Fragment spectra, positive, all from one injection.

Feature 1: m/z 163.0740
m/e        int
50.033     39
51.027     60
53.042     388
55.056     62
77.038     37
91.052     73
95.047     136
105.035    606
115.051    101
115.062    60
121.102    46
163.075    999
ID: Fragments with one fitting formula: 77.038 C6H5+. Elutes at 30 s.

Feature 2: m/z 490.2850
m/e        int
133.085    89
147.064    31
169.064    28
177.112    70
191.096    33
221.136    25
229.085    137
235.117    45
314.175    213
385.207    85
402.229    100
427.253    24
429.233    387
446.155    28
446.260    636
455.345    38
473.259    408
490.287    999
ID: Precursor loses NH3 to 473.259. Elutes at 21 s.

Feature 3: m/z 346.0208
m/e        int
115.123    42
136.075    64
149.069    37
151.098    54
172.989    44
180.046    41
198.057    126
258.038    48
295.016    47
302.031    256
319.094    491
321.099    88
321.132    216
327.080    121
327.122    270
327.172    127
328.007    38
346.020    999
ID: Precursor loses CO2 to 302.031. Fragments with one fitting formula: 115.123 C6H15N2+. Elutes at 27 s.

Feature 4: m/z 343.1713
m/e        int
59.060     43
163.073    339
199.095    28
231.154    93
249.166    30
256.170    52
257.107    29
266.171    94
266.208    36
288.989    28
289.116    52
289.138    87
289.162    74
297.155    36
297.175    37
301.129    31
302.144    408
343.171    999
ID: Precursor loses 3 H2O to 289.138. Fragments with one fitting formula: 59.060 C2H7N2+. Elutes at 7 s.

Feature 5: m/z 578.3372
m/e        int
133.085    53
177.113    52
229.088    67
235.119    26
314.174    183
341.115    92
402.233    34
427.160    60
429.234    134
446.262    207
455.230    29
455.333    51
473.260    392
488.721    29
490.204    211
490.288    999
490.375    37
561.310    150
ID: Precursor loses NH3 to 561.310. Elutes at 22 s.

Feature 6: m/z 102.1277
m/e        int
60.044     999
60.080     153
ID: Ion C6H16N+, likely [M+H]+ of C6H15N; structure open. Much of the strong signal is not assigned to this ion. Elutes at 7 s.

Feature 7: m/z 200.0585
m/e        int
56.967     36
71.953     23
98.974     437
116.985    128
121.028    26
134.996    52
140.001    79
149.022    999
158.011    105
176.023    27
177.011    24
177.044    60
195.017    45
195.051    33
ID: Likely calcium adduct ion: CaC7H14NO3+. This scan alone may not settle the call. Elutes at 8 s.

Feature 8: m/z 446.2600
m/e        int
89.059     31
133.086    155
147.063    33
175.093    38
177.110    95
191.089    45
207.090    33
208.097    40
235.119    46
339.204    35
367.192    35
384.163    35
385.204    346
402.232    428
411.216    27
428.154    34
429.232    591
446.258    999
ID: Precursor loses NH3 to 429.232. Fragments with one fitting formula: 133.086 C6H13O3+, 89.059 C4H9O2+. Commonly read as 133.086 (polyethylene glycol unit), though other structures fit. Elutes at 21 s.

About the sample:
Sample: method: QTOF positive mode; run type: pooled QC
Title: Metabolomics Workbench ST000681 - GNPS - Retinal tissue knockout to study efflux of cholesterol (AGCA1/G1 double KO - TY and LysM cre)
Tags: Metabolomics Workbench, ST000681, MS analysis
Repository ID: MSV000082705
